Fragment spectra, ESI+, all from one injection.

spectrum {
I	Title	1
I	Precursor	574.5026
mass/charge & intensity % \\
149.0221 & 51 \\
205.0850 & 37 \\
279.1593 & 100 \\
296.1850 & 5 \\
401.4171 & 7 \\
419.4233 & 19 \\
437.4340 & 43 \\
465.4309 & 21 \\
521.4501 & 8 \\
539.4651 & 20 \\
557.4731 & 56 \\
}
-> Neutral losses: NH3 to 557.4731, H2O + NH3 to 539.4651. No confident formula. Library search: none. tR 253 s.

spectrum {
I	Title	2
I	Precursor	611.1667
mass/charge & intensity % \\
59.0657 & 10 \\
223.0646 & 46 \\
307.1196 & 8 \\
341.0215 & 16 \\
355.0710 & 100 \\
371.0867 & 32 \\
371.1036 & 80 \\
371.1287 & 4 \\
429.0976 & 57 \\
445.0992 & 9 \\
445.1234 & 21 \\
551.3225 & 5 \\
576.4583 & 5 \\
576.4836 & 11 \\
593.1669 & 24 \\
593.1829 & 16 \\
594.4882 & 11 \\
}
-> Reads as siloxane background ion. A better scan would help confirm this. (p = 0.93). tR 231 s.

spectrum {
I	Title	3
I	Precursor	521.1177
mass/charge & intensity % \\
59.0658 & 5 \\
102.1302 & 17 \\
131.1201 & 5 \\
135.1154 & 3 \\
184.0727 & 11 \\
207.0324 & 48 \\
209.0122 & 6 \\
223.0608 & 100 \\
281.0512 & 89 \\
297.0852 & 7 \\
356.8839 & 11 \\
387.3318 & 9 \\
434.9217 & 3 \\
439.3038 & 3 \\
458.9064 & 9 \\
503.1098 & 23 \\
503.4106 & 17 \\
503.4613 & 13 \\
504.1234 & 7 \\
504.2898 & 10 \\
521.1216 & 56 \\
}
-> Reads as siloxane background ion. (p = 0.95). tR 261 s.

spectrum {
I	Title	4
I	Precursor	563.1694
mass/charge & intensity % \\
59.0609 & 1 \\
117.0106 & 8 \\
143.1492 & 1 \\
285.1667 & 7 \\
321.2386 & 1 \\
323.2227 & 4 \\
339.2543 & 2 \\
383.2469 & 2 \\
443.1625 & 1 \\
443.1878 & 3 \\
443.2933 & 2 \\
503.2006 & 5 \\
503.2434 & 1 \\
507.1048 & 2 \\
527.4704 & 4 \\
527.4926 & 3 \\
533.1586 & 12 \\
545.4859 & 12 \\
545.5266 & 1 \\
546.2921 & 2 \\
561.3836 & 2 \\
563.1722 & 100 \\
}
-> Neutral losses: CH2O to 533.1586, C4H8 to 507.1048. Fragments with one fitting formula: 59.0609 C2H7N2+. No confident formula. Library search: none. tR 195 s.

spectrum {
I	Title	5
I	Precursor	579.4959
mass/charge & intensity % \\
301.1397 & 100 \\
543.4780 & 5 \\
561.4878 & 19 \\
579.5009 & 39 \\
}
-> Formula candidates: C31H67N2O7+, score 0.13. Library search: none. tR 228 s.

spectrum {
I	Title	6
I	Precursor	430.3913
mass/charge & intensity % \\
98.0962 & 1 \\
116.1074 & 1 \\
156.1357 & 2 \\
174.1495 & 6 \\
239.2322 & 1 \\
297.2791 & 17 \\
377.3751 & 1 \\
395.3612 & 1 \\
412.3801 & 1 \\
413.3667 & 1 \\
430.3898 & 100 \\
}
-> Composition C25H52NO4+; not identified further. A better scan would help confirm this. (p = 0.91). tR 241 s.
Fragment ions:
297.2791: C19H37O2+
430.3898: C25H52NO4+ (precursor)

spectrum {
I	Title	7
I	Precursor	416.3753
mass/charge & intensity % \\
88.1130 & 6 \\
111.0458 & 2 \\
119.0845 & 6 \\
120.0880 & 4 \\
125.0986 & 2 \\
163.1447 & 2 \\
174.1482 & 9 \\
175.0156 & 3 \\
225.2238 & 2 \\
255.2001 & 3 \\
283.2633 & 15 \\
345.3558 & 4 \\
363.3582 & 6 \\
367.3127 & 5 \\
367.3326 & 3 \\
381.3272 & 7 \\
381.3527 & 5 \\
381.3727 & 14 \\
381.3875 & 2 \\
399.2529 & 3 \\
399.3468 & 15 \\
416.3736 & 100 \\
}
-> Composition C24H50NO4+; not identified further. tR 209 s.

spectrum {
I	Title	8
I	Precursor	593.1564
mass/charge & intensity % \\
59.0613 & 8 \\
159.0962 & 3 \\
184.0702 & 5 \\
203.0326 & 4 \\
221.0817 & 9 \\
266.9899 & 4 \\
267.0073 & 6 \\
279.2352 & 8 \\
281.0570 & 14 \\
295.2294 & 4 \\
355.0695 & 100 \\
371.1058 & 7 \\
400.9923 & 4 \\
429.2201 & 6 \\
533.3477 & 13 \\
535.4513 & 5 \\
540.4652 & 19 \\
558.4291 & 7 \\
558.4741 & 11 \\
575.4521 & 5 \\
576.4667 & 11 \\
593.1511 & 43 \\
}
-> Reads as siloxane background ion. A better scan would help confirm this. (p = 0.93). tR 232 s.

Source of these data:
Method: reversed-phase LC-MS QTOF positive mode
Run type: pooled QC
Title: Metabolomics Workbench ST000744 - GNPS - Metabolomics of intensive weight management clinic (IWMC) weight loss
